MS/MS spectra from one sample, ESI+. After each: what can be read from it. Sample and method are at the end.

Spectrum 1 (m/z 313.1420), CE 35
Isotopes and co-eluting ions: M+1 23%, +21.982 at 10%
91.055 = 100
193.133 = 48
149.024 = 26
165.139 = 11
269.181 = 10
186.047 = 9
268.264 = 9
[M+H]+ of C19H20O4; probably Benzyl butyl phthalate, CCCCOC(=O)c1ccccc1C(=O)OCc1ccccc1 or a near isomer. Class: Benzene and substituted derivatives. This scan alone may not settle the call. (p = 0.81). Elutes at 1592 s.
Peak formulas, by exact mass: 149.024 = C8H5O3+; 91.055 = C7H7+
Structure candidates for C19H20O4 [M+H]+, most likely first: Benzyl butyl phthalate, CCCCOC(=O)c1ccccc1C(=O)OCc1ccccc1 0.81; something else 0.19

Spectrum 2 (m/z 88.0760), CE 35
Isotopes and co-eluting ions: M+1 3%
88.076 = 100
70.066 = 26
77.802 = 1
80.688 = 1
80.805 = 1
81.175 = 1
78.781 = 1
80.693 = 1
The ion is C4H10NO+. This scan alone may not settle the call. (p = 0.90). Elutes at 1592 s.
Peak formulas, by exact mass: 88.076 = precursor; 70.066 = C4H8N+ (loss of H2O)
Structure candidates, most likely first: Diethanolamine, OCCNCCO as [M+H-H2O]+ 0.23; 1,2-dimethylaziridin-2-ol, CN1CC1(C)O as [M+H]+ 0.04; 2-(1-Aziridinyl)ethanol, OCCN1CC1 as [M+H]+ 0.03; something else 0.70

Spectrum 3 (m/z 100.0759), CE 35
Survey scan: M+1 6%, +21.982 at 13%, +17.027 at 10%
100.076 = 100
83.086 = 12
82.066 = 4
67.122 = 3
The ion is C5H10NO+. This scan alone may not settle the call. Elutes at 1595 s.

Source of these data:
Organism or sample type: Mus musculus
Mass spectrometer: Thermo Q Exactive Orbitrap
Material: placenta
Genotype: Akita (diabetic dam)
Method: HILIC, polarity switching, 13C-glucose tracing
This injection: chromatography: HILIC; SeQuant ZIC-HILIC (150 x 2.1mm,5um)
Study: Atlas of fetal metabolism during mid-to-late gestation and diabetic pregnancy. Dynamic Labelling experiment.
